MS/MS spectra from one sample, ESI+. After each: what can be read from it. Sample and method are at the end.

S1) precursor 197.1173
81.070 / 112 = C6H9+
91.054 / 134 = C7H7+
93.070 / 149 = C7H9+
95.049 / 100 = C6H7O+
95.086 / 131 = C7H11+
105.070 / 118 = C8H9+
107.086 / 408 = C8H11+
109.065 / 141 = C7H9O+
109.101 / 142 = C8H13+
119.086 / 134 = C9H11+
121.065 / 73 = C8H9O+
123.080 / 186 = C8H11O+
126.964 / 73
127.972 / 80
133.101 / 356 = C10H13+
135.117 / 438 = C10H15+
137.060 / 176 = C8H9O2+
137.096 / 216 = C9H13O+
149.961 / 74
150.961 / 184
151.076 / 107 = C9H11O2+
151.112 / 172 = C10H15O+
155.974 / 76
161.096 / 320 = C11H13O+
173.978 / 148
179.070 / 75
179.107 / 1000 = C11H15O2+
197.117 / 922 = C11H17O3+ precursor
What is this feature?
Tentatively Loliolide, CC1(C)CC(O)CC2(C)OC(=O)C=C12 (C11H16O3, [M+H]+). Class: Benzofurans. RT 802 s.
Chance of each structure for C11H16O3 [M+H]+: Loliolide, CC1(C)CC(O)CC2(C)OC(=O)C=C12 53% | not listed 47%

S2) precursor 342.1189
83.049 / 208 = C5H7O+
85.029 / 474 = C4H5O2+
87.044 / 731 = C4H7O2+
97.029 / 966 = C5H5O2+
99.044 / 471 = C5H7O2+
101.060 / 1000 = C5H9O2+
111.044 / 793 = C6H7O2+
115.039 / 214 = C5H7O3+
129.055 / 483 = C6H9O3+
139.039 / 187 = C7H7O3+
143.071 / 296 = C7H11O3+
147.065 / 349 = C6H11O4+
151.097 / 337 = C6H15O4+
154.087 / 210 = C8H12NO2+
169.050 / 179 = C8H9O4+
261.113 / 191
278.104 / 311
289.109 / 227
296.114 / 221
306.099 / 279
306.136 / 178
307.085 / 248
307.121 / 434
324.110 / 629
324.148 / 264
325.097 / 396
325.136 / 593
342.120 / 199 = C15H20NO8+ precursor
Identity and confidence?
C15H20NO8+; most likely C15H19NO8 as [M+H]+. No structure assigned. RT 122 s.

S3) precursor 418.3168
81.070 / 108 = C6H9+
85.065 / 72 = C5H9O+
93.070 / 77 = C7H9+
95.049 / 86 = C6H7O+
95.086 / 102 = C7H11+
107.086 / 94 = C8H11+
109.065 / 476 = C7H9O+
109.101 / 68 = C8H13+
111.044 / 108 = C6H7O2+
119.086 / 88 = C9H11+
121.101 / 89 = C9H13+
123.081 / 154 = C8H11O+
125.096 / 104 = C8H13O+
129.055 / 138 = C6H9O3+
131.086 / 66 = C10H11+
133.101 / 76 = C10H13+
135.081 / 68 = C9H11O+
145.102 / 79 = C11H13+
147.065 / 90 = C6H11O4+
149.096 / 199 = C10H13O+
159.117 / 66 = C12H15+
161.096 / 67 = C11H13O+
175.112 / 74 = C12H15O+
201.112 / 202 = C10H17O4+
217.159 / 81 = C15H21O+
273.185 / 221
291.196 / 1000
347.259 / 222 = C22H35O3+
What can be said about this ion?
C22H44NO6+; most likely C22H40O6 as [M+NH4]+. No structure assigned. A better scan would help confirm this. RT 569 s.

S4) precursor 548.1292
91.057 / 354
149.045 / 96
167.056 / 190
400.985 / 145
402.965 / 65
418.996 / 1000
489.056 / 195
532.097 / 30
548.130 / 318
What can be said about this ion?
Neutral losses: C3H9N to 489.056. Fragments with one fitting formula: 149.045 C5H9O5+. No confident formula. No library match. RT 618 s.

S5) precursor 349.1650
109.065 / 328 = C7H9O+
119.086 / 378 = C9H11+
121.101 / 327 = C9H13+
145.102 / 359 = C11H13+
157.102 / 452 = C12H13+
159.117 / 372 = C12H15+
171.117 / 362 = C13H15+
173.097 / 464 = C12H13O+
185.133 / 347 = C14H17+
197.132 / 357 = C15H17+
201.128 / 323 = C14H17O+
215.108 / 420 = C14H15O2+
215.143 / 325 = C15H19O+
225.129 / 326
229.123 / 367 = C15H17O2+
243.139 / 504 = C16H19O2+
257.118 / 378 = C16H17O3+
257.153 / 420
271.134 / 381
285.150 / 528 = C18H21O3+
285.186 / 347
289.145 / 350
303.124 / 436
303.161 / 637
313.145 / 328
331.156 / 893
331.192 / 474
349.167 / 1000 = C19H25O6+ precursor
What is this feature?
C19H25O6+; most likely C19H24O6 as [M+H]+. No structure assigned. RT 28 s.

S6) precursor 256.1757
84.081 / 22
87.044 / 25
89.060 / 1000 = C4H9O2+ (*CCOCCO)
98.060 / 26
100.076 / 23
107.070 / 25
110.060 / 33
112.076 / 30
133.086 / 683 = C6H13O3+ (*CCOCCOCCO)
151.097 / 63 = C6H15O4+ (*OCCOCCOCCO)
157.098 / 22
177.113 / 100 = C8H17O4+ (*CCOCCOCCOCCO)
193.122 / 22
195.123 / 54 = C8H19O5+ (*OCCOCCOCCOCCO)
196.133 / 40
220.132 / 27
221.082 / 21
221.118 / 57
238.071 / 27
238.105 / 31
238.142 / 58
239.129 / 51
239.149 / 759 = C10H23O6+
Best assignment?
[M+NH4]+ of C10H22O6, probably pentaethylene glycol, OCCOCCOCCOCCOCCO. Class: Organooxygen compounds. RT 79 s.
Chance of each structure for C10H22O6 [M+NH4]+: pentaethylene glycol, OCCOCCOCCOCCOCCO 90% | not listed 10%

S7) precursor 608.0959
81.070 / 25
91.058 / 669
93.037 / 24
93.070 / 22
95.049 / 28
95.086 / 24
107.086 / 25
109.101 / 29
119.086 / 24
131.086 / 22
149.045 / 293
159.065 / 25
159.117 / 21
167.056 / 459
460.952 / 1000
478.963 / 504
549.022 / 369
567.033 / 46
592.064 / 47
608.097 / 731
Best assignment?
Neutral losses: C3H9N to 549.022. Fragments with one fitting formula: 149.045 C5H9O5+. No confident formula. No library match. RT 622 s.

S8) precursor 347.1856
81.070 / 213 = C6H9+
93.070 / 208 = C7H9+
95.086 / 232 = C7H11+
105.070 / 208 = C8H9+
107.086 / 239 = C8H11+
109.065 / 204 = C7H9O+
109.101 / 362 = C8H13+
119.086 / 253 = C9H11+
121.101 / 349 = C9H13+
133.101 / 269 = C10H13+
135.081 / 213 = C9H11O+
145.101 / 270 = C11H13+
157.102 / 216 = C12H13+
159.117 / 291 = C12H15+
171.117 / 220 = C13H15+
185.133 / 228 = C14H17+
187.111 / 199 = C13H15O+
241.159 / 207 = C17H21O+
269.155 / 319 = C18H21O2+
283.170 / 276 = C19H23O2+
283.217 / 242
287.165 / 308 = C18H23O3+
301.181 / 255
311.165 / 220 = C20H23O3+
315.161 / 234
315.243 / 734
329.176 / 549
347.187 / 1000 = C20H27O5+ precursor
What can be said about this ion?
Ion formula C20H27O5+; adduct and structure open. RT 527 s.

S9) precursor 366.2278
86.097 / 748
93.070 / 228 = C7H9+
95.086 / 249 = C7H11+
107.086 / 340 = C8H11+
111.117 / 437 = C8H15+
119.086 / 278 = C9H11+
121.101 / 278 = C9H13+
129.128 / 494 = C8H17O+
132.102 / 253
133.101 / 313 = C10H13+
147.117 / 243 = C11H15+
189.127 / 331 = C13H17O+
217.123 / 365 = C14H17O2+
235.132 / 259
257.154 / 244 = C17H21O2+
271.170 / 312 = C18H23O2+
285.186 / 426 = C19H25O2+
289.039 / 344
289.181 / 439 = C18H25O3+
303.160 / 251 = C18H23O4+
303.197 / 402 = C19H27O3+
313.181 / 436 = C20H25O3+
317.139 / 252
331.155 / 347
331.192 / 1000
349.165 / 519
349.203 / 926
366.230 / 822 = C20H32NO5+ precursor
Annotation?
Ion formula C20H32NO5+; adduct and structure open. RT 528 s.

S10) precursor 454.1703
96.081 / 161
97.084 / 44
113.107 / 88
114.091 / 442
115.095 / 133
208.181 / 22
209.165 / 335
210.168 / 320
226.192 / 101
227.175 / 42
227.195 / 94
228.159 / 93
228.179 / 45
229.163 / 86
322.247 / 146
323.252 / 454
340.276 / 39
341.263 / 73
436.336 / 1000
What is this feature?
Fragments with one fitting formula: 114.091 C6H12NO+, 113.107 C6H13N2+, 96.081 C6H10N+. No confident formula. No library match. RT 261 s.

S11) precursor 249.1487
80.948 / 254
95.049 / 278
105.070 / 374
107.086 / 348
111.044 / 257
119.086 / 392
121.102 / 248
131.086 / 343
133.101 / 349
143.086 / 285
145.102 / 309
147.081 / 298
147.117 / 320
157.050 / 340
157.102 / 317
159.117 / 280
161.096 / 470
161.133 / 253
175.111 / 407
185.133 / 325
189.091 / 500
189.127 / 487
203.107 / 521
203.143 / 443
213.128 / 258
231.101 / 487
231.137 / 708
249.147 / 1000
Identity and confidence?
Neutral losses: CH2O2 to 203.143, C2H6O to 203.107, C2H4O2 to 189.127, CH2O2 + H2O to 185.133. Fragments with one fitting formula: 161.133 C12H17+, 161.096 C11H13O+, 157.102 C12H13+, 147.117 C11H15+, 145.102 C11H13+, 143.086 C11H11+, 133.101 C10H13+, 131.086 C10H11+, 121.102 C9H13+, 119.086 C9H11+, 111.044 C6H7O2+, 107.086 C8H11+, 105.070 C8H9+, 95.049 C6H7O+. No confident formula. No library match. RT 898 s.

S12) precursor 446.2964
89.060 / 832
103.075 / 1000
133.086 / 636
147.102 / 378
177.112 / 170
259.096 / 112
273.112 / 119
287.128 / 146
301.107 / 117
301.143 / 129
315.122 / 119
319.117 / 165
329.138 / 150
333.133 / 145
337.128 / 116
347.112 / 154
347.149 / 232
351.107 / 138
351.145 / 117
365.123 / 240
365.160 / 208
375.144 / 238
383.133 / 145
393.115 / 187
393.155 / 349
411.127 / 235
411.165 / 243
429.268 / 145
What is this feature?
C19H44NO10+; most likely C19H40O10 as [M+NH4]+. No structure assigned. Some main peaks are unassigned, so the spectrum may be mixed. RT 271 s.

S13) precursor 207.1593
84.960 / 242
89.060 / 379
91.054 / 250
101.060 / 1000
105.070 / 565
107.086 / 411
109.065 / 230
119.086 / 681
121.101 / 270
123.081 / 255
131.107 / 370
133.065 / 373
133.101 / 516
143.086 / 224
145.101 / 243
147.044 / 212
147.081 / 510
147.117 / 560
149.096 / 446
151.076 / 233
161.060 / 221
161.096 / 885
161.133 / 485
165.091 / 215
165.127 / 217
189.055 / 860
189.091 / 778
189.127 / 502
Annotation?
C10H23O4+; most likely C10H22O4 as [M+H]+. No structure assigned. RT 33 s.

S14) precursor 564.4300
85.101 / 57 = C6H13+
97.101 / 47 = C7H13+
102.985 / 248 = C3H3O2S+
111.117 / 41 = C8H15+
120.995 / 1000 = C3H5O3S+
193.017 / 151 = C6H9O5S+
211.027 / 87 = C6H11O6S+
289.184 / 45 = C15H29O3S+
Identity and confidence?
C30H62NO6S+; most likely C30H58O6S as [M+NH4]+. No structure assigned. RT 673 s.
Chance of each structure for C30H58O6S [M+NH4]+: Propanoic acid, 3,3'-sulfonylbis-, didodecyl ester, CCCCCCCCCCCCOC(=O)CCS(=O)(=O)CCC(=O)OCCCCCCCCCCCC 46% | not listed 54%

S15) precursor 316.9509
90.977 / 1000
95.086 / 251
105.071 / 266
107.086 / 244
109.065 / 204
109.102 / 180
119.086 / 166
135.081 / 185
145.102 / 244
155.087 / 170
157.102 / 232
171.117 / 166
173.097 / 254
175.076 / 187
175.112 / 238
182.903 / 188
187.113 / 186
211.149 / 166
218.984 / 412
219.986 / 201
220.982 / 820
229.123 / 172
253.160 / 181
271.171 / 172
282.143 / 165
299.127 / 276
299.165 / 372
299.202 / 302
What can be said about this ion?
Fragments with one fitting formula: 109.102 C8H13+, 109.065 C7H9O+. No confident formula. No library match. RT 34 s.

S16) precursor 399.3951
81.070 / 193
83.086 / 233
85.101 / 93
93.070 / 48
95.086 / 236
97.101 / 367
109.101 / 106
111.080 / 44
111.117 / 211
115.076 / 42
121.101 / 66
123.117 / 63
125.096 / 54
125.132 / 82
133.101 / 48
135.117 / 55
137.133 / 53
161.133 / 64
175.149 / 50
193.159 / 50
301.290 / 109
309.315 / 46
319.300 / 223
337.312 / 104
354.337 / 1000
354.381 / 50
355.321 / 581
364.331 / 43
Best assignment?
Neutral losses: C2H7N to 354.337. Fragments with one fitting formula: 161.133 C12H17+, 137.133 C10H17+, 135.117 C10H15+, 125.132 C9H17+, 125.096 C8H13O+, 123.117 C9H15+, 121.101 C9H13+, 111.117 C8H15+, 109.101 C8H13+, 97.101 C7H13+, 95.086 C7H11+, 85.101 C6H13+, 83.086 C6H11+, 81.070 C6H9+. No confident formula. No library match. RT 674 s.

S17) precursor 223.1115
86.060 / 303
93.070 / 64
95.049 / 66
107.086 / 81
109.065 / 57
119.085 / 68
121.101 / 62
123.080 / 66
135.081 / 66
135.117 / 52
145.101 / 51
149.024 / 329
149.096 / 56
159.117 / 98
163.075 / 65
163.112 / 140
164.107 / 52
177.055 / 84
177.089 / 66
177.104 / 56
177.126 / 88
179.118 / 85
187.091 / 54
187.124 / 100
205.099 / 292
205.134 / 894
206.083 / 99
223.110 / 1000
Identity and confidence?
Ion formula probably C8H19N2O3S+. A better scan would help confirm this. RT 39 s.

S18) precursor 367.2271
81.070 / 65 = C6H9+
83.086 / 58 = C6H11+
85.102 / 36 = C6H13+
93.070 / 33 = C7H9+
95.085 / 102 = C7H11+
97.102 / 36 = C7H13+
103.076 / 62 = C5H11O2+
105.070 / 35 = C8H9+
107.086 / 61 = C8H11+
109.102 / 65 = C8H13+
111.081 / 27 = C7H11O+
119.086 / 32 = C9H11+
121.101 / 44 = C9H13+
133.102 / 32 = C10H13+
135.117 / 41 = C10H15+
145.101 / 29 = C11H13+
151.113 / 31
161.061 / 34 = C10H9O2+
223.112 / 27 = C16H15O+
239.107 / 45 = C16H15O2+
311.167 / 42
322.231 / 69
326.261 / 53
337.182 / 93
349.314 / 30
350.171 / 28
352.205 / 121
367.228 / 1000 = C24H31O3+ precursor
Identity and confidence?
Ion formula probably C24H31O3+. RT 672 s.

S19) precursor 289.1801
105.070 / 377 = C8H9+
107.086 / 398 = C8H11+
119.086 / 467 = C9H11+
131.086 / 443 = C10H11+
133.101 / 406 = C10H13+
135.081 / 382 = C9H11O+
145.101 / 557 = C11H13+
147.117 / 376 = C11H15+
157.102 / 741 = C12H13+
159.117 / 502 = C12H15+
161.096 / 477 = C11H13O+
171.117 / 621 = C13H15+
173.096 / 492 = C12H13O+
175.112 / 512 = C12H15O+
185.096 / 489 = C13H13O+
185.132 / 570 = C14H17+
189.091 / 404 = C12H13O2+
199.112 / 494 = C14H15O+
203.107 / 396 = C13H15O2+
217.123 / 487 = C14H17O2+
227.108 / 442
227.143 / 562 = C16H19O+
231.138 / 572 = C15H19O2+
245.117 / 735 = C15H17O3+
245.154 / 910 = C16H21O2+
273.114 / 574
273.149 / 1000 = C17H21O3+
273.185 / 670
What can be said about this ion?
Ion formula probably C18H25O3+. RT 13 s.

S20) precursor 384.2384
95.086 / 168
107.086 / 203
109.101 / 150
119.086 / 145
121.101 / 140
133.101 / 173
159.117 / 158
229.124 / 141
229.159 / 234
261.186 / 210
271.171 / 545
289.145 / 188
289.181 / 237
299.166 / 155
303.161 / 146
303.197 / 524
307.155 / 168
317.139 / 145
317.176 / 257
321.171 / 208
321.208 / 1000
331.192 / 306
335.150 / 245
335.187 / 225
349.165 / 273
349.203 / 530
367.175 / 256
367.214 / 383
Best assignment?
C20H34NO6+; most likely C20H30O6 as [M+NH4]+. No structure assigned. RT 512 s.

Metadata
Source given for the study: environmental samples
Acquired on: Q Exactive
Study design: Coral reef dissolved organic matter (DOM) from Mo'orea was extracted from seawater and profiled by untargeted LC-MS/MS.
Setting: coral reef, Mo'orea
Method: Q Exactive LC-MS/MS, PPL extract
Material: seawater DOM (PPL extract)
Data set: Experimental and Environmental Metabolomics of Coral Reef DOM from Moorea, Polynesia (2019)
